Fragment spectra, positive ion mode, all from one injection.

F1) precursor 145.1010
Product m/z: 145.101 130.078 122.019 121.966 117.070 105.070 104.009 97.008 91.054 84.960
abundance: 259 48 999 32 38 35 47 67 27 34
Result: Tentative composition C11H13+. A better scan would help confirm this. Some main peaks are unassigned, so the spectrum may be mixed. RT 1.8 min.

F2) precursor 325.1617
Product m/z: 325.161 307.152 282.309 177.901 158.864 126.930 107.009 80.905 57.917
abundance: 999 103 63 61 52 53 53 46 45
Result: Tentative composition C15H26NaO6+. A better scan would help confirm this. RT 1.8 min.

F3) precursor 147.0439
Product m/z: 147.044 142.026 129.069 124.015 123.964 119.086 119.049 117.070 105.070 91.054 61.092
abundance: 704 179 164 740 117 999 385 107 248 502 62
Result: The ion is C9H7O2+. RT 1.6 min.

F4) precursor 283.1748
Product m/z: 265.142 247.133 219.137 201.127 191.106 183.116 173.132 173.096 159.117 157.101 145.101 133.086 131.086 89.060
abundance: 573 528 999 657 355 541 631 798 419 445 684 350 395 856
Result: The ion is C12H27O7+. Some main peaks are unassigned, so the spectrum may be mixed. RT 1.8 min.

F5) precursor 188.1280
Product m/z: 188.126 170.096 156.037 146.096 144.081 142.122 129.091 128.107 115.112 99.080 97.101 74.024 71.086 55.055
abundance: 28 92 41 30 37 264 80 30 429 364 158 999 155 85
assignment: - - - - - [C8H16NO+] [C7H13O2+] - [C7H15O+] [C6H11O+] [C7H13+] [C2H4NO2+] [C5H11+] [C4H7+]
Result: [M+H]+ of C9H17NO3; best candidate, uncertain: 2-amino-4-oxononanoic acid, CCCCCC(=O)CC(N)C(=O)O. Class: Carboxylic acids and derivatives. RT 1.7 min.
Chance of each structure for C9H17NO3 [M+H]+: 2-amino-4-oxononanoic acid, CCCCCC(=O)CC(N)C(=O)O: 0.68; something else: 0.32

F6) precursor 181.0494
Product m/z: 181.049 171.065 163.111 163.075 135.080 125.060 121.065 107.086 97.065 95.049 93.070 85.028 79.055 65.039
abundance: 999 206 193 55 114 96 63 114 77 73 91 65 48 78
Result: Likely formula C9H8O4 ([M+H]+, ion C9H9O4+). RT 1.8 min.

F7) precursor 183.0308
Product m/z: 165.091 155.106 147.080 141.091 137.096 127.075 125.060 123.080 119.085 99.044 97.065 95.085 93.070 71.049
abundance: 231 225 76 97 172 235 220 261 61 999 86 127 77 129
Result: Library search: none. No formula scored well. Fragments with one fitting formula: 71.049 C4H7O+. RT 1.6 min.

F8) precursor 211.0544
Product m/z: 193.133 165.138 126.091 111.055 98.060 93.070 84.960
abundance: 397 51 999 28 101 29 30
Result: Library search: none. No formula scored well. Fragments with one fitting formula: 98.060 C5H8NO+. RT 1.8 min.

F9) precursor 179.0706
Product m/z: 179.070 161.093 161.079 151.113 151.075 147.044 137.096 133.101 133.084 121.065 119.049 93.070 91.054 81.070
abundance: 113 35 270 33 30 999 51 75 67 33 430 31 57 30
assignment: [C10H11O3+ (precursor)] - - - - [C9H7O2+] - - - - [C8H7O+] - [C7H7+] -
Result: Tentatively Methyl 4-hydroxycinnamate, COC(=O)C=Cc1ccc(O)cc1 or a related isomer (C10H10O3, [M+H]+). RT 1.8 min.
Chance of each structure for C10H10O3 [M+H]+: Methyl 4-hydroxycinnamate, COC(=O)C=Cc1ccc(O)cc1: 0.38; Coniferyl aldehyde, COc1cc(C=CC=O)ccc1O: 0.07; something else: 0.55

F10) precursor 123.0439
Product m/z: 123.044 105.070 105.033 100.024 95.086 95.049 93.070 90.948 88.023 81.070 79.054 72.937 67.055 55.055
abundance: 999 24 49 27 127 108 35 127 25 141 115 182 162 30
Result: Likely formula C7H6O2 ([M+H]+, ion C7H7O2+). RT 1.7 min.

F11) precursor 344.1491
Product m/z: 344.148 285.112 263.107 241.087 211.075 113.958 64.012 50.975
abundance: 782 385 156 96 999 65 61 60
assignment: [C19H22NO5+ (precursor)] [C17H17O4+] [C18H15O2+] [C15H13O3+] [C14H11O2+] - - -
Result: Tentative composition C19H22NO5+. RT 1.7 min.

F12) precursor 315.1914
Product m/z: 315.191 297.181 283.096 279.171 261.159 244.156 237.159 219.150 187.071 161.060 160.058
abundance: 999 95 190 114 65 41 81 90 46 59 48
assignment: [C15H27N2O5+ (precursor)] [C15H25N2O4+] - [C15H23N2O3+] [C15H21N2O2+] [C15H20N2O+•] [C13H21N2O2+] [C13H19N2O+] [C7H11N2O4+] [C10H9O2+] -
Result: Tentative composition C15H27N2O5+. Another ion of the same compound would help confirm this. RT 1.7 min.

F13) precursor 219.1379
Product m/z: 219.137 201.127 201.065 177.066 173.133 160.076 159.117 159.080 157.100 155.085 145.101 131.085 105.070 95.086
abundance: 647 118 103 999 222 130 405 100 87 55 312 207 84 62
assignment: [C14H19O2+ (precursor)] [C14H17O+] - - [C13H17+] - [C12H15+] [C11H11O+] [C12H13+] [C12H11+] - [C10H11+] [C8H9+] [C7H11+]
Result: The ion is C14H19O2+. RT 1.8 min.

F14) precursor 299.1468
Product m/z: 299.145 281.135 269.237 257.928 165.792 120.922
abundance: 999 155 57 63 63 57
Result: The ion is C13H24NaO6+. A better scan would help confirm this. RT 1.8 min.

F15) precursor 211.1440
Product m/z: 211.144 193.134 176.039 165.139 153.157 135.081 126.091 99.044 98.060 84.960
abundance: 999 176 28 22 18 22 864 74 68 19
assignment: [C11H19N2O2+ (precursor)] [C11H17N2O+] - - - - [C7H12NO+] [C5H7O2+] [C5H8NO+] -
Result: [M+H]+ of C11H18N2O2; best candidate, uncertain: 1-[3-(2-oxopyrrolidin-1-yl)propyl]pyrrolidin-2-one, O=C1CCCN1CCCN1CCCC1=O. RT 1.9 min.
Chance of each structure for C11H18N2O2 [M+H]+: 1-[3-(2-oxopyrrolidin-1-yl)propyl]pyrrolidin-2-one, O=C1CCCN1CCCN1CCCC1=O: 0.60; something else: 0.40

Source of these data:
Source given for the study: environmental samples
MS platform: Q Exactive
Method: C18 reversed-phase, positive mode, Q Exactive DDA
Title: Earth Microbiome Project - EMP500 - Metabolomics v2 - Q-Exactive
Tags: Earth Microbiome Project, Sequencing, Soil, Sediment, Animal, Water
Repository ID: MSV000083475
